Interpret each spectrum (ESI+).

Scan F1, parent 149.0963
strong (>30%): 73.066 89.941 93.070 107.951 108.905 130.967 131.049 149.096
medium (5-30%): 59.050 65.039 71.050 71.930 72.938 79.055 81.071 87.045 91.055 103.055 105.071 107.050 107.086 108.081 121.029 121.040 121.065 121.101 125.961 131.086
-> Composition C10H13O+; not identified further. A better scan would help confirm this. RT = 593 s

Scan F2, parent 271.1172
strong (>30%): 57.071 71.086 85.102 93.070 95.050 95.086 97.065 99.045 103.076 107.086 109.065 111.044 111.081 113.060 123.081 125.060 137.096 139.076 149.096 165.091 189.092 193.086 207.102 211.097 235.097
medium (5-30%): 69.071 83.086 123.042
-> Tentative composition C13H19O6+. Estimated probability 0.77. RT = 594 s.
Fragment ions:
57.071: C4H9+
69.071: C5H9+
71.086: C5H11+
83.086: C6H11+ (loss of C7H8O6)
85.102: C6H13+ (loss of C7H6O6)
93.070: C7H9+ (loss of C6H10O6)
95.050: C6H7O+ (loss of C7H12O5)
95.086: C7H11+ (loss of C6H8O6)
97.065: C6H9O+ (loss of C7H10O5)
99.045: C5H7O2+ (loss of C8H12O4)
103.076: C5H11O2+ (loss of C8H8O4)
107.086: C8H11+ (loss of C5H8O6)
109.065: C7H9O+ (loss of C6H10O5)
111.044: C6H7O2+ (loss of C7H12O4)
111.081: C7H11O+ (loss of C6H8O5)
113.060: C6H9O2+ (loss of C7H10O4)
125.060: C7H9O2+ (loss of C6H10O4)
137.096: C9H13O+ (loss of C4H6O5)
139.076: C8H11O2+ (loss of C5H8O4)
149.096: C10H13O+ (loss of C3H6O5)
165.091: C10H13O2+ (loss of C3H6O4)
189.092: C12H13O2+ (loss of CH6O4)
207.102: C12H15O3+ (loss of CH2O2 + H2O)
211.097: C11H15O4+ (loss of C2H4O2)
235.097: C13H15O4+ (loss of 2 H2O)

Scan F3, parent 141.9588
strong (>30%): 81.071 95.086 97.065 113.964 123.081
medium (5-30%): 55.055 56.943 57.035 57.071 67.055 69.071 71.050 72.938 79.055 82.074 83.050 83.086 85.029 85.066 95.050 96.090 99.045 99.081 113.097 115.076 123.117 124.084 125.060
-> Likely iron adduct ion: FeC3H4NO2+. A better scan would help confirm this. Estimated probability 0.94. RT = 594 s

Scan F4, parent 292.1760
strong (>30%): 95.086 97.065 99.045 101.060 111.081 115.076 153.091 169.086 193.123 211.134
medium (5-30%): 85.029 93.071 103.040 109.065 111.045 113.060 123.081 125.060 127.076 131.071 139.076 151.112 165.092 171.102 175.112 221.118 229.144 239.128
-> Tentative composition C13H26NO6+. Estimated probability 0.58. RT = 594 s.
Fragment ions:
85.029: C4H5O2+
93.071: C7H9+ (loss of C6H17NO6)
95.086: C7H11+ (loss of C6H15NO6)
97.065: C6H9O+ (loss of C7H17NO5)
99.045: C5H7O2+ (loss of C8H19NO4)
101.060: C5H9O2+ (loss of C8H17NO4)
103.040: C4H7O3+ (loss of C9H19NO3)
109.065: C7H9O+ (loss of C6H17NO5)
111.045: C6H7O2+ (loss of C7H19NO4)
111.081: C7H11O+ (loss of C6H15NO5)
113.060: C6H9O2+ (loss of C7H17NO4)
115.076: C6H11O2+ (loss of C7H15NO4)
125.060: C7H9O2+ (loss of C6H17NO4)
127.076: C7H11O2+ (loss of C6H15NO4)
131.071: C6H11O3+ (loss of C7H15NO3)
139.076: C8H11O2+ (loss of C5H15NO4)
151.112: C10H15O+ (loss of C3H11NO5)
153.091: C9H13O2+ (loss of C4H13NO4)
165.092: C10H13O2+ (loss of C3H13NO4)
171.102: C9H15O3+ (loss of C4H11NO3)
175.112: C12H15O+ (loss of CH11NO5)
193.123: C12H17O2+ (loss of CH9NO4)
211.134: C12H19O3+ (loss of CH7NO3)
221.118: C13H17O3+ (loss of H9NO3)
229.144: C12H21O4+ (loss of CH5NO2)
239.128: C13H19O4+ (loss of 2 H2O + NH3)

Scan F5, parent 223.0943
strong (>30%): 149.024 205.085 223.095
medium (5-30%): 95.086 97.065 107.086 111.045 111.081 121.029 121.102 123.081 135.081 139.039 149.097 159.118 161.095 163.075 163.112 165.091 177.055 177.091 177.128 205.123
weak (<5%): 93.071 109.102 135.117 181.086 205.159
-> Composition C10H16NaO4+; not identified further. Another ion of the same compound would help confirm this. Estimated probability 0.93. RT = 594 s.
Fragment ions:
93.071: C7H9+ (loss of C3H7NaO4)
95.086: C7H11+ (loss of C3H5NaO4)
97.065: C6H9O+ (loss of C4H7NaO3)
107.086: C8H11+ (loss of C2H5NaO4)
109.102: C8H13+ (loss of C2H3NaO4)
111.045: C6H7O2+ (loss of C4H9NaO2)
111.081: C7H11O+ (loss of C3H5NaO3)
121.029: C7H5O2+ (loss of C3H11NaO2)
121.102: C9H13+ (loss of CH3NaO4)
135.081: C9H11O+ (loss of CH5NaO3)
139.039: C7H7O3+ (loss of C3H9NaO)
149.097: C10H13O+ (loss of H3NaO3)
161.095: C9H14NaO+ (loss of CH2O3)
163.075: C10H11O2+ (loss of H5NaO2)
165.091: C10H13O2+ (loss of H3NaO2)
205.085: C10H14NaO3+ (loss of H2O)
223.095: C10H16NaO4+ (precursor)

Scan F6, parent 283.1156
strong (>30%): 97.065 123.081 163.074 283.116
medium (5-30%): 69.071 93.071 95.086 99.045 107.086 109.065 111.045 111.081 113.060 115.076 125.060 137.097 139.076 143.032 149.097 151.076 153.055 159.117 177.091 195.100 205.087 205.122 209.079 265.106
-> Likely formula C12H20O6 ([M+Na]+, ion C12H20NaO6+). Estimated probability 0.78. RT = 596 s.
Fragment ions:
69.071: C5H9+
93.071: C7H9+ (loss of C5H11NaO6)
95.086: C7H11+ (loss of C5H9NaO6)
97.065: C6H9O+ (loss of C6H11NaO5)
99.045: C5H7O2+ (loss of C7H13NaO4)
107.086: C8H11+ (loss of C4H9NaO6)
109.065: C7H9O+ (loss of C5H11NaO5)
111.045: C6H7O2+ (loss of C6H13NaO4)
111.081: C7H11O+ (loss of C5H9NaO5)
113.060: C6H9O2+ (loss of C6H11NaO4)
115.076: C6H11O2+ (loss of C6H9NaO4)
125.060: C7H9O2+ (loss of C5H11NaO4)
137.097: C9H13O+ (loss of C3H7NaO5)
139.076: C8H11O2+ (loss of C4H9NaO4)
143.032: C4H8NaO4+ (loss of C8H12O2)
149.097: C10H13O+ (loss of C2H7NaO5)
151.076: C9H11O2+ (loss of C3H9NaO4)
153.055: C8H9O3+ (loss of C4H11NaO3)
163.074: C8H12NaO2+ (loss of C4H8O4)
177.091: C11H13O2+ (loss of CH7NaO4)
195.100: C9H16NaO3+ (loss of C3H4O3)
205.087: C12H13O3+ (loss of H7NaO3)
209.079: C9H14NaO4+ (loss of C3H6O2)
265.106: C12H18NaO5+ (loss of H2O)
283.116: C12H20NaO6+ (precursor)

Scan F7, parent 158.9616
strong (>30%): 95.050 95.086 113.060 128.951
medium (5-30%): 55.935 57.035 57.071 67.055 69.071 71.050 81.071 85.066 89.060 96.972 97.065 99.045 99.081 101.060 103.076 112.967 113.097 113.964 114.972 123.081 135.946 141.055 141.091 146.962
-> Precursor loses CH2O to 128.951. No confident formula. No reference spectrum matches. RT = 597 s

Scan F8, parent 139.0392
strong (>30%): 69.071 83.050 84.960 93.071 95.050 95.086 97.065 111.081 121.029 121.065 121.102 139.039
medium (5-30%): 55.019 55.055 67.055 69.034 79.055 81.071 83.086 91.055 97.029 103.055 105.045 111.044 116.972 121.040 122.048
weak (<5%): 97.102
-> Tentative composition C7H7O3+. This spectrum alone may not be enough to confirm it. RT = 597 s

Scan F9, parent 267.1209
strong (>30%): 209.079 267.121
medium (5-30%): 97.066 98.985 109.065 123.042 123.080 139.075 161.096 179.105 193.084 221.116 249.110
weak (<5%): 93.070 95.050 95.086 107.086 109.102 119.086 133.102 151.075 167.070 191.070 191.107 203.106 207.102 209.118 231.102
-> Tentative composition C12H20NaO5+. Estimated probability 0.70. RT = 598 s.
Fragment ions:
93.070: C7H9+ (loss of C5H11NaO5)
95.050: C6H7O+ (loss of C6H13NaO4)
95.086: C7H11+ (loss of C5H9NaO5)
97.066: C6H9O+ (loss of C6H11NaO4)
107.086: C8H11+ (loss of C4H9NaO5)
109.065: C7H9O+ (loss of C5H11NaO4)
109.102: C8H13+ (loss of C4H7NaO5)
119.086: C9H11+ (loss of C3H9NaO5)
123.042: C5H8NaO2+ (loss of C7H12O3)
133.102: C10H13+ (loss of C2H7NaO5)
139.075: C8H11O2+ (loss of C4H9NaO3)
151.075: C9H11O2+ (loss of C3H9NaO3)
179.105: C9H16NaO2+ (loss of C3H4O3)
191.070: C9H12NaO3+ (loss of C3H8O2)
191.107: C12H15O2+ (loss of H5NaO3)
193.084: C9H14NaO3+ (loss of C3H6O2)
203.106: C11H16NaO2+ (loss of CH2O2 + H2O)
207.102: C12H15O3+ (loss of H5NaO2)
209.079: C9H14NaO4+ (loss of C3H6O)
209.118: C12H17O3+ (loss of H3NaO2)
221.116: C11H18NaO3+ (loss of CH2O2)
249.110: C12H18NaO4+ (loss of H2O)
267.121: C12H20NaO5+ (precursor)

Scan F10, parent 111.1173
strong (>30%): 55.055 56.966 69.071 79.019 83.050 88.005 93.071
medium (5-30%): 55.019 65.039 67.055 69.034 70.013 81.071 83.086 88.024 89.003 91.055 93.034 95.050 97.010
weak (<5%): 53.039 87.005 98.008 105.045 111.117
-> Composition C8H15+; not identified further. RT = 598 s

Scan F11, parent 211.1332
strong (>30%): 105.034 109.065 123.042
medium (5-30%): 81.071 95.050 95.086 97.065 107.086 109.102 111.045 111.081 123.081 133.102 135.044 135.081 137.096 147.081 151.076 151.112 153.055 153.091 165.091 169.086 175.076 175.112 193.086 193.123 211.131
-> Likely formula C12H18O3 ([M+H]+, ion C12H19O3+). Estimated probability 0.85. RT = 602 s.
Fragment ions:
81.071: C6H9+ (loss of C6H10O3)
95.050: C6H7O+ (loss of C6H12O2)
95.086: C7H11+ (loss of C5H8O3)
97.065: C6H9O+ (loss of C6H10O2)
105.034: C7H5O+ (loss of C5H14O2)
107.086: C8H11+ (loss of C4H8O3)
109.065: C7H9O+ (loss of C5H10O2)
109.102: C8H13+ (loss of C4H6O3)
111.045: C6H7O2+ (loss of C6H12O)
111.081: C7H11O+ (loss of C5H8O2)
133.102: C10H13+ (loss of C2H6O3)
135.081: C9H11O+ (loss of C3H8O2)
137.096: C9H13O+ (loss of C3H6O2)
147.081: C10H11O+ (loss of C2H8O2)
151.076: C9H11O2+ (loss of C3H8O)
151.112: C10H15O+ (loss of C2H4O2)
153.055: C8H9O3+ (loss of C4H10)
153.091: C9H13O2+ (loss of C3H6O)
165.091: C10H13O2+ (loss of C2H6O)
169.086: C9H13O3+ (loss of C3H6)
175.112: C12H15O+ (loss of 2 H2O)
193.123: C12H17O2+ (loss of H2O)

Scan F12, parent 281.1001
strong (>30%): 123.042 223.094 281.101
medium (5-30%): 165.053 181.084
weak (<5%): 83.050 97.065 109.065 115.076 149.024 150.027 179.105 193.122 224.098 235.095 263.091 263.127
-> Likely formula C12H18O6 ([M+Na]+, ion C12H18NaO6+). Estimated probability 0.72. RT = 603 s.
Fragment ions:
83.050: C5H7O+ (loss of C7H11NaO5)
123.042: C5H8NaO2+ (loss of C7H10O4)
165.053: C7H10NaO3+ (loss of C5H8O3)
181.084: C8H14NaO3+ (loss of C4H4O3)
223.094: C10H16NaO4+ (loss of C2H2O2)
281.101: C12H18NaO6+ (precursor)

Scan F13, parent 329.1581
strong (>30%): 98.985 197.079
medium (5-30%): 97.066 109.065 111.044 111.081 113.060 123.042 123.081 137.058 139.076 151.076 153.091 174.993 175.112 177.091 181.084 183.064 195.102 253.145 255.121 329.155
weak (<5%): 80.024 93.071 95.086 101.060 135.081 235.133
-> Low-mass fragments fit 111.081 C7H11O+, 97.066 C6H9O+. Tentative formulas, best first: C14H26NaO7+ 0.12. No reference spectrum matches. RT = 604 s

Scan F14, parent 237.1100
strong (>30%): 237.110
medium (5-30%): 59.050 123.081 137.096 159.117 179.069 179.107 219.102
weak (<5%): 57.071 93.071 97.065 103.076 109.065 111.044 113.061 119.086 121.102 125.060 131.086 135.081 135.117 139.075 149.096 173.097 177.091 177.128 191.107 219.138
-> Tentative composition C11H18NaO4+. This spectrum alone may not be enough to confirm it. Estimated probability 0.71. RT = 606 s.
Fragment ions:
57.071: C4H9+ (loss of C7H9NaO4)
59.050: C3H7O+ (loss of C8H11NaO3)
93.071: C7H9+ (loss of C4H9NaO4)
97.065: C6H9O+ (loss of C5H9NaO3)
103.076: C5H11O2+ (loss of C6H7NaO2)
109.065: C7H9O+ (loss of C4H9NaO3)
111.044: C6H7O2+ (loss of C5H11NaO2)
113.061: C6H9O2+ (loss of C5H9NaO2)
119.086: C9H11+ (loss of C2H7NaO4)
121.102: C9H13+ (loss of C2H5NaO4)
125.060: C7H9O2+ (loss of C4H9NaO2)
131.086: C10H11+ (loss of CH7NaO4)
135.081: C9H11O+ (loss of C2H7NaO3)
135.117: C10H15+ (loss of CH3NaO4)
137.096: C9H13O+ (loss of C2H5NaO3)
139.075: C8H11O2+ (loss of C3H7NaO2)
149.096: C10H13O+ (loss of CH5NaO3)
177.091: C11H13O2+ (loss of H5NaO2)
179.069: C8H12NaO3+ (loss of C3H6O)
179.107: C11H15O2+ (loss of H3NaO2)
219.102: C11H16NaO3+ (loss of H2O)
237.110: C11H18NaO4+ (precursor)

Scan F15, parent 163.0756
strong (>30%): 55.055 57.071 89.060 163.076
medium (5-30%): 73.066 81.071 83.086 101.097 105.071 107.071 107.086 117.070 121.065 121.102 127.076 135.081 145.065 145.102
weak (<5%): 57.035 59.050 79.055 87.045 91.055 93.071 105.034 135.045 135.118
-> Composition C10H11O2+; not identified further. RT = 606 s

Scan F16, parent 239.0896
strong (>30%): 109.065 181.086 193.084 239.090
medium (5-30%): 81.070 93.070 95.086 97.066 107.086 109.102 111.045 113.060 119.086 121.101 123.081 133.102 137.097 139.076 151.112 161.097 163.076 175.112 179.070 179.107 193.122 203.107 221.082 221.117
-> Likely formula C10H16O5 ([M+Na]+, ion C10H16NaO5+). Estimated probability 0.86. RT = 608 s.
Fragment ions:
81.070: C6H9+ (loss of C4H7NaO5)
93.070: C7H9+ (loss of C3H7NaO5)
95.086: C7H11+ (loss of C3H5NaO5)
97.066: C6H9O+ (loss of C4H7NaO4)
107.086: C8H11+ (loss of C2H5NaO5)
109.065: C7H9O+ (loss of C3H7NaO4)
109.102: C8H13+ (loss of C2H3NaO5)
111.045: C6H7O2+ (loss of C4H9NaO3)
113.060: C6H9O2+ (loss of C4H7NaO3)
119.086: C9H11+ (loss of CH5NaO5)
121.101: C9H13+ (loss of CH3NaO5)
137.097: C9H13O+ (loss of CH3NaO4)
139.076: C8H11O2+ (loss of C2H5NaO3)
163.076: C10H11O2+ (loss of H5NaO3)
181.086: C10H13O3+ (loss of H3NaO2)
193.084: C9H14NaO3+ (loss of CH2O2)
239.090: C10H16NaO5+ (precursor)

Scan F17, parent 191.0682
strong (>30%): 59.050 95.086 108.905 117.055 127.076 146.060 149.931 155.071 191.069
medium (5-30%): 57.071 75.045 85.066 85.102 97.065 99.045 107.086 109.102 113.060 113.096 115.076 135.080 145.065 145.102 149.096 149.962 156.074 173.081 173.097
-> Composition C9H12NaO3+; not identified further. Another ion of the same compound would help confirm this. RT = 609 s

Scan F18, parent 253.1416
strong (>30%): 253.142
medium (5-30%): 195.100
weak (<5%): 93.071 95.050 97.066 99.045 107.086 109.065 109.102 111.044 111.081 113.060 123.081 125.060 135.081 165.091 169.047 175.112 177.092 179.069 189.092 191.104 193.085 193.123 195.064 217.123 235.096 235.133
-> Likely formula C12H22O4 ([M+Na]+, ion C12H22NaO4+). Estimated probability 0.72. RT = 610 s.
Fragment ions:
93.071: C7H9+ (loss of C5H13NaO4)
95.050: C6H7O+ (loss of C6H15NaO3)
97.066: C6H9O+ (loss of C6H13NaO3)
99.045: C5H7O2+ (loss of C7H15NaO2)
107.086: C8H11+ (loss of C4H11NaO4)
109.065: C7H9O+ (loss of C5H13NaO3)
109.102: C8H13+ (loss of C4H9NaO4)
111.044: C6H7O2+ (loss of C6H15NaO2)
111.081: C7H11O+ (loss of C5H11NaO3)
113.060: C6H9O2+ (loss of C6H13NaO2)
125.060: C7H9O2+ (loss of C5H13NaO2)
135.081: C9H11O+ (loss of C3H11NaO3)
165.091: C10H13O2+ (loss of C2H9NaO2)
169.047: C6H10NaO4+ (loss of C6H12)
175.112: C12H15O+ (loss of H7NaO3)
179.069: C8H12NaO3+ (loss of C4H10O)
191.104: C10H16NaO2+ (loss of C2H6O2)
193.085: C9H14NaO3+ (loss of C3H8O)
193.123: C12H17O2+ (loss of H5NaO2)
195.064: C8H12NaO4+ (loss of C4H10)
195.100: C9H16NaO3+ (loss of C3H6O)
253.142: C12H22NaO4+ (precursor)

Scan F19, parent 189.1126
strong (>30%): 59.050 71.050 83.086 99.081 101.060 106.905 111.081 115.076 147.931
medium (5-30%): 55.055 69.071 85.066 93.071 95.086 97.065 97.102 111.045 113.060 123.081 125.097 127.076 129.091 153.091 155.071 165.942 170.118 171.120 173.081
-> Likely formula C9H16O4 ([M+H]+, ion C9H17O4+). Estimated probability 0.82. RT = 611 s.
Fragment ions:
55.055: C4H7+ (loss of C5H10O4)
59.050: C3H7O+ (loss of C6H10O3)
69.071: C5H9+ (loss of C4H8O4)
71.050: C4H7O+ (loss of C5H10O3)
83.086: C6H11+ (loss of C3H6O4)
85.066: C5H9O+ (loss of C4H8O3)
93.071: C7H9+ (loss of C2H8O4)
95.086: C7H11+ (loss of C2H6O4)
97.065: C6H9O+ (loss of C3H8O3)
97.102: C7H13+ (loss of C2H4O4)
99.081: C6H11O+ (loss of C3H6O3)
101.060: C5H9O2+ (loss of C4H8O2)
111.045: C6H7O2+ (loss of C3H10O2)
111.081: C7H11O+ (loss of C2H6O3)
113.060: C6H9O2+ (loss of C3H8O2)
115.076: C6H11O2+ (loss of C3H6O2)
125.097: C8H13O+ (loss of CH2O2 + H2O)
127.076: C7H11O2+ (loss of C2H6O2)
129.091: C7H13O2+ (loss of C2H4O2)
155.071: C8H11O3+ (loss of CH6O)

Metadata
Source given for the study: C57BL/6
Acquired on: Q-Exactive
Study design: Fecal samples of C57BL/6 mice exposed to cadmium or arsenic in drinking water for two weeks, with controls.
Sample: method: nanoLC Q-Exactive positive DDA
Title: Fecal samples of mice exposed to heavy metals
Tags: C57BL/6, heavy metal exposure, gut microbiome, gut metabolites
